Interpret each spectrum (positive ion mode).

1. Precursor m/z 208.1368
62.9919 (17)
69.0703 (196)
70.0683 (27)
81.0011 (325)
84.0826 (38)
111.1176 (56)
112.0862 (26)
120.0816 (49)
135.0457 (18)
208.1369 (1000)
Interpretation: Formula candidates: C9H22NO2S+ (score 0.49, explains 65%). Eluted at 40 s.

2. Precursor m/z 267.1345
74.0605 (61) = C3H8NO+
120.0806 (531) = C8H10N+
135.0439 (151) = C8H7O2+
145.0287 (133) = C9H5O2+
163.0392 (994) = C9H7O3+
164.0426 (106)
166.0860 (104) = C9H12NO2+
206.0813 (71) = C11H12NO3+ (loss of C2H7NO)
207.0658 (1000) = C11H11O4+ (loss of C2H8N2)
208.0691 (136)
Interpretation: Tentatively H-Thr-Phe-OH, CC(O)C(N)C(=O)NC(Cc1ccccc1)C(=O)O or a related isomer (C13H18N2O4, [M+H]+). (p = 0.52). Eluted at 45 s.
Structure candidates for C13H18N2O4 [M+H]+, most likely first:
  H-Thr-Phe-OH, CC(O)C(N)C(=O)NC(Cc1ccccc1)C(=O)O (0.52)
  other (0.48)

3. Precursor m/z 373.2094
70.0659 (385) = C4H8N+
86.0969 (281) = C5H12N+
133.0606 (179) = C4H9N2O3+
147.0760 (193) = C5H11N2O3+
157.0976 (907) = C7H13N2O2+
167.0811 (530) = C8H11N2O2+
173.1283 (1000) = C8H17N2O2+
185.0918 (568) = C8H13N2O3+
189.1235 (192) = C8H17N2O3+
201.1237 (357) = C9H17N2O3+
Interpretation: Best ion formula, uncertain: C16H29N4O6+. Another ion of the same compound would help confirm this. (p = 0.78). Eluted at 48 s.

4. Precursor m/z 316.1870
70.0660 (302) = C4H8N+
72.0818 (165) = C4H10N+
110.0710 (127) = C5H8N3+
116.0704 (389) = C5H10NO2+
132.1016 (141) = C6H14NO2+
157.0970 (566) = C7H13N2O2+
171.1496 (281) = C9H19N2O+
185.0928 (131) = C8H13N2O3+
229.1546 (1000) = C11H21N2O3+ (loss of C3H5NO2)
230.1591 (105)
Interpretation: C14H26N3O5+; most likely C14H25N3O5 as [M+H]+. No structure assigned. (p = 0.97). Eluted at 49 s.
Structure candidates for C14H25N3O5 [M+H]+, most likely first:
  Ser-Pro-Ile, CCC(C)C(NC(=O)C1CCCN1C(=O)C(N)CO)C(=O)O (0.30)
  Ser-Pro-Leu, CC(C)CC(NC(=O)C1CCCN1C(=O)C(N)CO)C(=O)O (0.09)
  other (0.61)

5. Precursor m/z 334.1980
86.0966 (144) = C5H12N+
102.0551 (169) = C4H8NO2+
112.0758 (135) = C6H10NO+
130.0865 (1000) = C6H12NO2+
132.1019 (219) = C6H14NO2+
157.0976 (141) = C7H13N2O2+
173.0927 (149) = C7H13N2O3+
175.1080 (321) = C7H15N2O3+
187.1081 (136) = C8H15N2O3+
233.1498 (167) = C10H21N2O4+
Interpretation: Best ion formula, uncertain: C14H28N3O6+. Another ion of the same compound would help confirm this. (p = 0.88). Eluted at 49 s.

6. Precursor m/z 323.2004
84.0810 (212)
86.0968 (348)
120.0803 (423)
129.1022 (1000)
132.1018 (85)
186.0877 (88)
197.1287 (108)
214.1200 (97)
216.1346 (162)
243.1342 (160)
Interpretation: Small ions: 86.0968 C5H12N+, 84.0810 C5H10N+. Commonly read as 86.0968 (leucine or isoleucine immonium), 84.0810 (lysine or pipecolate immonium), though other structures fit. Eluted at 50 s.

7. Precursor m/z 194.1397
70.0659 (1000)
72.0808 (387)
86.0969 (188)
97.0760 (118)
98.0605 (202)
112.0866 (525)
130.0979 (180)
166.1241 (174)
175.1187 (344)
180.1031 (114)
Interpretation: Small ions: 86.0969 C5H12N+, 72.0808 C4H10N+. Commonly read as 86.0969 (leucine or isoleucine immonium), though other structures fit. Formula candidates: C8H20NO4+ (score 0.21, explains 59%). Eluted at 52 s.

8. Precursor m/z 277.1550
87.0444 (34)
132.0444 (1000) = C8H6NO+
133.0475 (80)
146.0600 (565) = C9H8NO+
147.0636 (50)
190.0865 (772) = C11H12NO2+ (loss of C4H9NO)
191.0901 (79)
218.0815 (876) = C12H12NO3+ (loss of C3H9N)
219.0846 (90)
277.1549 (105) = precursor
Interpretation: Best ion formula, uncertain: C15H21N2O3+. (p = 0.81). Eluted at 53 s.
Structure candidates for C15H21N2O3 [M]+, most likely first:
  C[N+](C)(C)CCOC(=O)CC1C(=O)Nc2ccccc21 (in silico) (0.13)
  other (0.87)

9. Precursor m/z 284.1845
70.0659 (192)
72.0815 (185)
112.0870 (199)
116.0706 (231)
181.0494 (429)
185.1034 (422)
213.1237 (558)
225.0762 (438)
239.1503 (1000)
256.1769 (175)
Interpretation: Small ions: 116.0706 C5H10NO2+, 72.0815 C4H10N+, 70.0659 C4H8N+. Commonly read as 70.0659 (proline immonium), though other structures fit. Eluted at 53 s.

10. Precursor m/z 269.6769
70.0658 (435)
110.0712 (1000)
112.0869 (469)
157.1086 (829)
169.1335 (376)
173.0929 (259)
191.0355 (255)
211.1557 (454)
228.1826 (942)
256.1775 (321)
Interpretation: Unknown. Eluted at 56 s.

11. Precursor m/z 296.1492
120.0808 (90) = C8H10N+
133.0286 (180) = C8H5O2+
136.0757 (56) = C8H10NO+
161.0235 (271) = C9H5O3+
164.0936 (128)
166.0867 (50) = C9H12NO2+
193.0499 (348) = C10H9O4+
222.0525 (56)
237.0762 (1000) = C12H13O5+ (loss of C3H9N)
238.0797 (110)
Interpretation: Tentatively COc1cc(C=CC(=O)OCC[N+](C)(C)C)cc(O)c1O (C15H22NO5, [M]+). Likely class: Cinnamic acids and derivatives. (p = 0.67). Eluted at 57 s.
Structure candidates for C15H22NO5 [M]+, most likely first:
  COc1cc(C=CC(=O)OCC[N+](C)(C)C)cc(O)c1O (0.67)
  other (0.33)

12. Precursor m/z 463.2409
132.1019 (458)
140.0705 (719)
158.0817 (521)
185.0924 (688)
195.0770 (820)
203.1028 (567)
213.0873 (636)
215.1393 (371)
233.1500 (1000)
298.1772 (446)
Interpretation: No confident match or formula. Eluted at 63 s.

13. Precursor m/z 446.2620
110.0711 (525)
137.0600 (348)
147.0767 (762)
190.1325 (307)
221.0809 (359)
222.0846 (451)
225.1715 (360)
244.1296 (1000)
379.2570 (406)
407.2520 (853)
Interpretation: No confident match or formula. Eluted at 64 s.

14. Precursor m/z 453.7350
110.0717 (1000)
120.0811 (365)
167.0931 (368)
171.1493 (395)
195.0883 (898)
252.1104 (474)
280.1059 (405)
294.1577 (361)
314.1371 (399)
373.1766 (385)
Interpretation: Unknown. Eluted at 64 s.

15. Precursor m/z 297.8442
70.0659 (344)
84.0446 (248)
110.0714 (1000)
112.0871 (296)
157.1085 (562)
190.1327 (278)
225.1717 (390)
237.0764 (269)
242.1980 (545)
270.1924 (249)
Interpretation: Small ions: 70.0659 C4H8N+. Commonly read as 70.0659 (proline immonium), though other structures fit. Eluted at 66 s.

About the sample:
Source given for the study: food metagenome
MS platform: maXis
Preparation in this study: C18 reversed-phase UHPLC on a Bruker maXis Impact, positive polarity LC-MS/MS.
Study design: A test dataset of diverse food samples (plant, meat, dairy, fish, processed foods) analysed by untargeted LC-MS/MS for a food ontology and metabolomics workshop. Each run is a different food item; no experimental intervention is designed.
Material: dijon mustard
Setting: food
Method: maXis Impact C18 RP-UHPLC positive mode
Title: GFOP CMI workshop test data
Tags: CMI workshop
Repository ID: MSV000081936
